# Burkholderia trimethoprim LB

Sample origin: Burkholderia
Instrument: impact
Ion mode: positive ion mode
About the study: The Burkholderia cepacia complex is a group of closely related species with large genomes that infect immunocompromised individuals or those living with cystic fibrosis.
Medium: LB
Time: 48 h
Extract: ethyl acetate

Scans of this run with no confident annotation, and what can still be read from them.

{"title": 1, "precursorMz": 301.1157, "rtSec": 218, "mz_array": [301.1183,284.1103,283.1071,282.1233,247.0867,239.0819,223.0853,211.0864,185.0715,175.0861,167.0597,158.0593,157.0763,130.0641], "intensity_array": [37.7,21.8,100.0,19.0,9.7,23.3,8.8,64.7,23.4,14.6,26.8,9.9,15.2,9.6], "ann": ["precursor","","C16H15N2O3+ (H2O lost)","","C16H11N2O+ (3 H2O lost)","C14H11N2O2+ (C2H6O2 lost)","C14H11N2O+ (C2H6O3 lost)","C13H11N2O+ (C3H6O3 lost)","C11H9N2O+ (C5H8O3 lost)","C10H11N2O+ (C6H6O3 lost)","C11H7N2+ (C5H10O4 lost)","C10H8NO+ (C6H9NO3 lost)","C10H9N2+ (C6H8O4 lost)","C9H8N+ (C7H9NO4 lost)"]}
Call: Tentatively 3,4,5-trihydroxy-1-(9H-pyrido[3,4-b]indol-1-yl)pentan-1-one, O=C(CC(O)C(O)CO)c1nccc2c1[nH]c1ccccc12 (C16H16N2O4, [M+H]+).
Ranked candidates for C16H16N2O4 [M+H]+: 0.55 3,4,5-trihydroxy-1-(9H-pyrido[3,4-b]indol-1-yl)pentan-1-one, O=C(CC(O)C(O)CO)c1nccc2c1[nH]c1ccccc12 | 0.04 3,4,5-trihydroxy-2-(9H-pyrido[3,4-b]indol-1-yl)pentanal, O=CC(c1nccc2c1[nH]c1ccccc12)C(O)C(O)CO | 0.41 something else

{"title": 2, "precursorMz": 301.1158, "rtSec": 219, "mz_array": [301.1172,284.1102,283.1069,282.1225,247.0853,239.0802,235.0854,211.0862,185.0704,175.0863,167.0596,158.0589,157.0751,130.0650], "intensity_array": [31.9,18.5,100.0,22.2,9.7,26.4,10.3,76.3,21.1,12.8,30.0,9.9,16.8,13.9], "ann": ["precursor","","C16H15N2O3+ (H2O lost)","","C16H11N2O+ (3 H2O lost)","C14H11N2O2+ (C2H6O2 lost)","C15H11N2O+ (CH6O3 lost)","C13H11N2O+ (C3H6O3 lost)","C11H9N2O+ (C5H8O3 lost)","C10H11N2O+ (C6H6O3 lost)","C11H7N2+ (C5H10O4 lost)","C10H8NO+ (C6H9NO3 lost)","C10H9N2+ (C6H8O4 lost)","C9H8N+ (C7H9NO4 lost)"]}
Call: Tentatively 3,4,5-trihydroxy-1-(9H-pyrido[3,4-b]indol-1-yl)pentan-1-one, O=C(CC(O)C(O)CO)c1nccc2c1[nH]c1ccccc12 (C16H16N2O4, [M+H]+).
Ranked candidates for C16H16N2O4 [M+H]+: 0.55 3,4,5-trihydroxy-1-(9H-pyrido[3,4-b]indol-1-yl)pentan-1-one, O=C(CC(O)C(O)CO)c1nccc2c1[nH]c1ccccc12 | 0.04 3,4,5-trihydroxy-2-(9H-pyrido[3,4-b]indol-1-yl)pentanal, O=CC(c1nccc2c1[nH]c1ccccc12)C(O)C(O)CO | 0.41 something else

{"title": 3, "precursorMz": 183.0898, "rtSec": 223, "mz_array": [183.0914,181.0965,181.0766,168.0690,167.0599,155.1540,154.0638,142.0647,138.1276,135.0927,121.0758,116.0571,115.0542,70.0660], "intensity_array": [100.0,5.4,3.6,4.6,1.9,3.9,2.8,4.6,6.1,1.8,6.5,2.6,18.9,2.1], "ann": ["precursor","","","","C11H7N2+ (CH4 lost)","","C11H8N+ (CH3N lost)","C10H8N+ (C2H3N lost)","","","","","C9H7+ (C3H4N2 lost)",""]}
Call: Likely Harman, Cc1nccc2c1[nH]c1ccccc12 (C12H10N2, [M+H]+). Likely class: Harmala alkaloids.
Ranked candidates for C12H10N2 [M+H]+: 0.82 Harman, Cc1nccc2c1[nH]c1ccccc12 | 0.18 something else

{"title": 4, "precursorMz": 301.1156, "rtSec": 231, "mz_array": [301.1180,284.1095,283.1075,282.1226,247.0878,239.0816,235.0865,212.0887,211.0861,185.0702,175.0857,167.0603,158.0607,157.0757], "intensity_array": [40.6,19.6,100.0,18.0,10.1,17.4,7.9,6.9,51.6,21.7,11.4,29.1,7.6,13.7], "ann": ["precursor","","C16H15N2O3+ (H2O lost)","","C16H11N2O+ (3 H2O lost)","C14H11N2O2+ (C2H6O2 lost)","C15H11N2O+ (CH6O3 lost)","","C13H11N2O+ (C3H6O3 lost)","C11H9N2O+ (C5H8O3 lost)","C10H11N2O+ (C6H6O3 lost)","C11H7N2+ (C5H10O4 lost)","C10H8NO+ (C6H9NO3 lost)","C10H9N2+ (C6H8O4 lost)"]}
Call: Tentatively 3,4,5-trihydroxy-1-(9H-pyrido[3,4-b]indol-1-yl)pentan-1-one, O=C(CC(O)C(O)CO)c1nccc2c1[nH]c1ccccc12 (C16H16N2O4, [M+H]+).
Ranked candidates for C16H16N2O4 [M+H]+: 0.55 3,4,5-trihydroxy-1-(9H-pyrido[3,4-b]indol-1-yl)pentan-1-one, O=C(CC(O)C(O)CO)c1nccc2c1[nH]c1ccccc12 | 0.04 3,4,5-trihydroxy-2-(9H-pyrido[3,4-b]indol-1-yl)pentanal, O=CC(c1nccc2c1[nH]c1ccccc12)C(O)C(O)CO | 0.41 something else

{"title": 5, "precursorMz": 169.0744, "rtSec": 231, "mz_array": [169.0757,167.1165,115.0538], "intensity_array": [100.0,6.4,14.9], "ann": ["precursor","","C9H7+ (C2H2N2 lost)"]}
Call: Tentatively Norharman, c1ccc2c(c1)[nH]c1cnccc12 or a related isomer (C11H8N2, [M+H]+).
Ranked candidates for C11H8N2 [M+H]+: 0.39 Norharman, c1ccc2c(c1)[nH]c1cnccc12 | 0.05 5-Carboline, c1ccc2c(c1)[nH]c1ccncc12 | 0.04 Carboline, c1ccc2c(c1)[nH]c1ncccc12 | 0.52 something else

{"title": 6, "precursorMz": 301.1159, "rtSec": 232, "mz_array": [301.1189,284.1104,283.1074,282.1230,255.1123,247.0865,239.0810,235.0867,211.0856,185.0705,175.0858,167.0598,157.0752,130.0651], "intensity_array": [32.6,20.6,100.0,20.1,8.2,9.6,18.0,8.5,48.5,22.5,9.0,23.8,12.6,11.8], "ann": ["precursor","","C16H15N2O3+ (H2O lost)","","C15H15N2O2+ (CH2O2 lost)","C16H11N2O+ (3 H2O lost)","C14H11N2O2+ (C2H6O2 lost)","C15H11N2O+ (CH6O3 lost)","C13H11N2O+ (C3H6O3 lost)","C11H9N2O+ (C5H8O3 lost)","C10H11N2O+ (C6H6O3 lost)","C11H7N2+ (C5H10O4 lost)","C10H9N2+ (C6H8O4 lost)","C9H8N+ (C7H9NO4 lost)"]}
Call: Tentatively 3,4,5-trihydroxy-1-(9H-pyrido[3,4-b]indol-1-yl)pentan-1-one, O=C(CC(O)C(O)CO)c1nccc2c1[nH]c1ccccc12 (C16H16N2O4, [M+H]+).
Ranked candidates for C16H16N2O4 [M+H]+: 0.55 3,4,5-trihydroxy-1-(9H-pyrido[3,4-b]indol-1-yl)pentan-1-one, O=C(CC(O)C(O)CO)c1nccc2c1[nH]c1ccccc12 | 0.04 3,4,5-trihydroxy-2-(9H-pyrido[3,4-b]indol-1-yl)pentanal, O=CC(c1nccc2c1[nH]c1ccccc12)C(O)C(O)CO | 0.41 something else

{"title": 7, "precursorMz": 183.0900, "rtSec": 236, "mz_array": [183.0914,169.0574,168.0672,167.0030,160.0525,151.0456,142.0645,140.0503,138.1289,116.0576,115.0541,91.0545,70.0657], "intensity_array": [100.0,1.3,5.9,1.6,1.4,1.5,4.2,1.2,2.7,1.6,19.1,1.6,1.1], "ann": ["precursor","","","","","","C10H8N+ (C2H3N lost)","C10H6N+ (C2H5N lost)","","","C9H7+ (C3H4N2 lost)","C7H7+ (C5H4N2 lost)",""]}
Call: Likely Harman, Cc1nccc2c1[nH]c1ccccc12 (C12H10N2, [M+H]+). Likely class: Harmala alkaloids.
Ranked candidates for C12H10N2 [M+H]+: 0.89 Harman, Cc1nccc2c1[nH]c1ccccc12 | 0.11 something else

{"title": 8, "precursorMz": 183.0901, "rtSec": 238, "mz_array": [183.0912,169.0569,168.0680,167.0603,160.0518,155.1546,151.0464,142.0644,142.0409,138.1273,116.0572,115.0538,70.0655], "intensity_array": [100.0,2.1,5.0,1.2,2.0,1.0,1.0,3.9,1.2,4.0,2.0,20.2,1.2], "ann": ["precursor","","","C11H7N2+ (CH4 lost)","","","","C10H8N+ (C2H3N lost)","","","","C9H7+ (C3H4N2 lost)",""]}
Call: Likely Harman, Cc1nccc2c1[nH]c1ccccc12 (C12H10N2, [M+H]+). Likely class: Harmala alkaloids.
Ranked candidates for C12H10N2 [M+H]+: 0.89 Harman, Cc1nccc2c1[nH]c1ccccc12 | 0.11 something else

{"title": 9, "precursorMz": 183.0899, "rtSec": 239, "mz_array": [183.0912,169.0567,168.0689,167.0602,164.0170,160.0526,155.1536,142.0648,138.1274,127.0869,116.0570,115.0542,91.0542,70.0651], "intensity_array": [100.0,1.6,3.9,1.5,1.6,1.3,1.1,4.2,6.3,1.3,2.3,20.8,1.1,1.6], "ann": ["precursor","","","C11H7N2+ (CH4 lost)","","","","C10H8N+ (C2H3N lost)","","","","C9H7+ (C3H4N2 lost)","C7H7+ (C5H4N2 lost)",""]}
Call: Likely Harman, Cc1nccc2c1[nH]c1ccccc12 (C12H10N2, [M+H]+). Likely class: Harmala alkaloids.
Ranked candidates for C12H10N2 [M+H]+: 0.84 Harman, Cc1nccc2c1[nH]c1ccccc12 | 0.16 something else

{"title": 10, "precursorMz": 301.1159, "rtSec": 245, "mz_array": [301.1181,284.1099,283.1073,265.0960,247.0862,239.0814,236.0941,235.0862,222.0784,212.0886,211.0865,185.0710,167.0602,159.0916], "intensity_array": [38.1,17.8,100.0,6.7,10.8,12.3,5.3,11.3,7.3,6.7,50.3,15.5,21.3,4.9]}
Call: Likely calcium adduct ion: CaC7H23N3O7+.

{"title": 11, "precursorMz": 301.1158, "rtSec": 246, "mz_array": [301.1184,284.1109,283.1072,265.0962,247.0868,239.0817,236.0935,235.0862,222.0780,212.0898,211.0866,185.0707,169.0756,167.0600], "intensity_array": [34.9,18.0,100.0,4.2,11.8,13.2,5.1,7.7,7.4,6.5,43.9,17.8,4.1,26.1], "ann": ["precursor","","C16H15N2O3+ (H2O lost)","C16H13N2O2+ (2 H2O lost)","C16H11N2O+ (3 H2O lost)","C14H11N2O2+ (C2H6O2 lost)","","C15H11N2O+ (CH6O3 lost)","","","C13H11N2O+ (C3H6O3 lost)","C11H9N2O+ (C5H8O3 lost)","C11H9N2+ (C5H8O4 lost)","C11H7N2+ (C5H10O4 lost)"]}
Call: Tentatively 3,4,5-trihydroxy-1-(9H-pyrido[3,4-b]indol-1-yl)pentan-1-one, O=C(CC(O)C(O)CO)c1nccc2c1[nH]c1ccccc12 (C16H16N2O4, [M+H]+). Likely class: Harmala alkaloids.
Ranked candidates for C16H16N2O4 [M+H]+: 0.55 3,4,5-trihydroxy-1-(9H-pyrido[3,4-b]indol-1-yl)pentan-1-one, O=C(CC(O)C(O)CO)c1nccc2c1[nH]c1ccccc12 | 0.45 something else

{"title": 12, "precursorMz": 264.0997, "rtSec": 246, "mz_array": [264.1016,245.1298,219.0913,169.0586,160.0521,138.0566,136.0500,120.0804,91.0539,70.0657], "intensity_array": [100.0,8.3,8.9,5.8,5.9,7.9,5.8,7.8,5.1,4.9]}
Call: Ion formula probably C17H14NO2+. This scan alone may not settle the call.

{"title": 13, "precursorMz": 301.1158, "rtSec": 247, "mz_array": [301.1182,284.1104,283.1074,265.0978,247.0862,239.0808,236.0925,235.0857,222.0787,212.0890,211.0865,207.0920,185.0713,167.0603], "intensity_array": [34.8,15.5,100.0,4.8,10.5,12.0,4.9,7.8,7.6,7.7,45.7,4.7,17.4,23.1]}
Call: Likely calcium adduct ion: CaC7H23N3O7+.

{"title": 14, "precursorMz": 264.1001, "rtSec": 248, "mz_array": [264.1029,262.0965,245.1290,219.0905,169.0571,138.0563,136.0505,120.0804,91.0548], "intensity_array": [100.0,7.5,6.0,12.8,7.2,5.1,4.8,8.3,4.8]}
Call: Ion formula probably C17H14NO2+. This scan alone may not settle the call.

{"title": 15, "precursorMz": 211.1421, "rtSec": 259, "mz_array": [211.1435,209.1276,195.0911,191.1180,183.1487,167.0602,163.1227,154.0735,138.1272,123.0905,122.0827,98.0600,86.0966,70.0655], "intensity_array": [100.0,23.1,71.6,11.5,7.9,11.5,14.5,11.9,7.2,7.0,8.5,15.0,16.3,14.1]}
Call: C11H19N2O2+; most likely C11H18N2O2 as [M+H]+. No structure assigned.

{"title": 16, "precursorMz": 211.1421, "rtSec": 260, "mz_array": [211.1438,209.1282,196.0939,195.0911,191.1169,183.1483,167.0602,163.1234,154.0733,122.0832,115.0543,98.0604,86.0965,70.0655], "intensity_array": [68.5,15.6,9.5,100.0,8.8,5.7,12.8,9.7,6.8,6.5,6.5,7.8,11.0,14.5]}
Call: C11H19N2O2+; most likely C11H18N2O2 as [M+H]+. No structure assigned. Some main peaks are unassigned, so the spectrum may be mixed.

{"title": 17, "precursorMz": 264.0992, "rtSec": 261, "mz_array": [264.1014,199.0624,169.0565,160.0508,138.0558,136.0513,120.0806,118.0399,91.0538], "intensity_array": [100.0,8.6,6.7,6.8,11.3,10.8,7.9,11.1,6.4], "ann": ["precursor","","","","C7H8NO2+ (C10H6 lost)","","","","C7H7+ (C10H7NO2 lost)"]}
Call: Ion formula probably C17H14NO2+. This scan alone may not settle the call.

{"title": 18, "precursorMz": 213.1003, "rtSec": 263, "mz_array": [213.1018,211.1433,197.1279,196.0946,195.0911,167.0605,115.0538,98.0606,86.0965,70.0652], "intensity_array": [37.8,33.8,21.7,11.4,100.0,10.5,4.4,4.8,7.4,6.5], "ann": ["precursor","","","","C13H11N2+ (H2O lost)","C11H7N2+ (C2H6O lost)","C9H7+ (C4H6N2O lost)","C5H8NO+ (C8H5N lost)","","C4H8N+ (C9H5NO lost)"]}
Call: Ion formula probably C13H13N2O+. This scan alone may not settle the call.
Ranked candidates for C13H12N2O [M+H]+: 0.13 Cordysinin C, CC(O)c1nccc2c1[nH]c1ccccc12 | 0.09 2-(9H-beta-Carbolin-1-yl)ethanol, OCCc1nccc2c1[nH]c1ccccc12 | 0.03 2-(1H-perimidin-2-yl)ethanol, OCCC1=Nc2cccc3cccc(c23)N1 | 0.03 1-(1H-perimidin-2-yl)ethanol, CC(O)C1=Nc2cccc3cccc(c23)N1 | 0.72 something else

{"title": 19, "precursorMz": 211.1419, "rtSec": 264, "mz_array": [211.1432,209.1276,195.0909,191.1173,183.1485,167.0600,163.1229,154.0736,138.1269,122.0831,121.0761,98.0600,86.0965,70.0655], "intensity_array": [100.0,31.3,47.0,14.0,8.5,6.1,16.4,8.2,5.2,10.9,6.6,14.7,16.6,19.0], "ann": ["precursor","","","","C10H19N2O+ (CO lost)","","C10H15N2+ (CH4O2 lost)","","C9H16N+ (C2H3NO2 lost)","","C7H9N2+ (C4H10O2 lost)","C5H8NO+ (C6H11NO lost)","C5H12N+ (C6H7NO2 lost)","C4H8N+ (C7H11NO2 lost)"]}
Call: C11H19N2O2+; most likely C11H18N2O2 as [M+H]+. No structure assigned. Likely class: Carboxylic acids and derivatives.
Ranked candidates for C11H18N2O2 [M+H]+: 0.23 Cyclo(proline-leucine), CC(C)CC1NC(=O)C2CCCN2C1=O | 0.77 something else

{"title": 20, "precursorMz": 377.1533, "rtSec": 264, "mz_array": [377.1562,345.1306,217.0903,216.0874], "intensity_array": [41.7,5.2,12.2,100.0], "ann": ["precursor","C15H17N6O4+ (CH4O lost)","",""]}
Call: C16H21N6O5+; most likely C16H20N6O5 as [M+H]+. No structure assigned.
Ranked candidates for C16H20N6O5 [M+H]+: 0.48 COC(=O)NC(CCc1c(C)nc2n(C)c3nc[nH]c3c(=O)n12)C(=O)OC | 0.52 something else

{"title": 21, "precursorMz": 211.1419, "rtSec": 266, "mz_array": [211.1439,209.1278,195.0912,191.1172,183.1487,163.1224,154.0726,149.1066,123.0909,122.0836,121.0762,98.0598,86.0967,70.0656], "intensity_array": [100.0,30.5,20.1,13.1,6.2,19.2,10.9,6.2,8.3,13.2,6.5,10.6,16.7,17.0], "ann": ["precursor","","","","C10H19N2O+ (CO lost)","C10H15N2+ (CH4O2 lost)","","C9H13N2+ (C2H6O2 lost)","C7H11N2+ (C4H8O2 lost)","","C7H9N2+ (C4H10O2 lost)","C5H8NO+ (C6H11NO lost)","C5H12N+ (C6H7NO2 lost)","C4H8N+ (C7H11NO2 lost)"]}
Call: Ion formula C11H19N2O2+; adduct and structure open. Likely class: Carboxylic acids and derivatives.

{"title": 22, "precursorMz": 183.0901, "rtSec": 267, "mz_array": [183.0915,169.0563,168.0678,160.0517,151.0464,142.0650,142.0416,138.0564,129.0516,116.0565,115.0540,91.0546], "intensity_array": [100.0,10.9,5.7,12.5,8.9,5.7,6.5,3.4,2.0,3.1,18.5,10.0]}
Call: Ion formula C12H11N2+; adduct and structure open.

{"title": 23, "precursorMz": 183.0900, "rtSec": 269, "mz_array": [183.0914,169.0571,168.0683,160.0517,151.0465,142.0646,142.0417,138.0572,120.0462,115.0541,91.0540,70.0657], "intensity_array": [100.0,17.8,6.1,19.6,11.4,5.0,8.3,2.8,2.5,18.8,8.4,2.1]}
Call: [M+H]+ of C12H10N2: Harman, Cc1nccc2c1[nH]c1ccccc12.

{"title": 24, "precursorMz": 176.0689, "rtSec": 270, "mz_array": [176.0717,148.0754,131.0683,130.0653,118.0648,117.0567,103.0543], "intensity_array": [15.2,8.2,12.0,100.0,5.6,4.7,11.2], "ann": ["precursor","C9H10NO+ (CO lost)","","C9H8N+ indolylmethyl (quinolinium)","C8H8N+ (piece *c1c[nH]c2ccccc12)","","C8H7+ (C2H3NO2 lost)"]}
Call: Likely Indole-3-acetic acid, O=C(O)Cc1c[nH]c2ccccc12 (C10H9NO2, [M+H]+). Likely class: Indoles and derivatives.
Ranked candidates for C10H9NO2 [M+H]+: 0.70 Indole-3-acetic acid, O=C(O)Cc1c[nH]c2ccccc12 | 0.30 something else

{"title": 25, "precursorMz": 455.1651, "rtSec": 271, "mz_array": [245.1282,240.0809,239.0787,211.1438,120.0811], "intensity_array": [37.3,12.5,100.0,10.2,4.6], "ann": ["","","","","C8H10N+"]}
Call: Ion formula probably C24H24N4NaO4+.

{"title": 26, "precursorMz": 455.1650, "rtSec": 273, "mz_array": [246.1310,245.1280,240.0815,239.0786,211.1435,120.0807], "intensity_array": [5.1,37.5,12.4,100.0,8.4,4.8], "ann": ["","","","","","C8H10N+"]}
Call: Ion formula probably C24H24N4NaO4+.

{"title": 27, "precursorMz": 262.0950, "rtSec": 275, "mz_array": [262.0967,235.0865,220.0941,219.0897,218.0798,217.0752,199.0607,120.0811,91.0545], "intensity_array": [100.0,2.5,2.3,10.3,6.1,30.0,2.9,1.9,2.3], "ann": ["precursor","C15H11N2O+ (HCN lost)","","C15H11N2+ (HNCO lost)","","C15H9N2+ (CH3NO lost)","","","C7H7+ (C9H5N3O lost)"]}
Call: Tentatively 10H-indolo[3,2-b]quinoline-11-carboxamide, NC(=O)c1c2ccccc2nc2c1[nH]c1ccccc12 (C16H11N3O, [M+H]+).
Ranked candidates for C16H11N3O [M+H]+: 0.63 10H-indolo[3,2-b]quinoline-11-carboxamide, NC(=O)c1c2ccccc2nc2c1[nH]c1ccccc12 | 0.37 something else

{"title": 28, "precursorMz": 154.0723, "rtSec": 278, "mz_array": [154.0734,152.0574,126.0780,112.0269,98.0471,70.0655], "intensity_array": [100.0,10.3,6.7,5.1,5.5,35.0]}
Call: Losses from the precursor: CO to 126.0780.

{"title": 29, "precursorMz": 176.0690, "rtSec": 280, "mz_array": [176.0699,148.0751,131.0680,130.0648,103.0540], "intensity_array": [10.9,5.2,9.5,100.0,10.1], "ann": ["precursor","C9H10NO+ (CO lost)","","C9H8N+ indolylmethyl (quinolinium)","C8H7+ (C2H3NO2 lost)"]}
Call: Likely Indole-3-acetic acid, O=C(O)Cc1c[nH]c2ccccc12 (C10H9NO2, [M+H]+). Likely class: Indoles and derivatives.
Ranked candidates for C10H9NO2 [M+H]+: 0.71 Indole-3-acetic acid, O=C(O)Cc1c[nH]c2ccccc12 | 0.29 something else
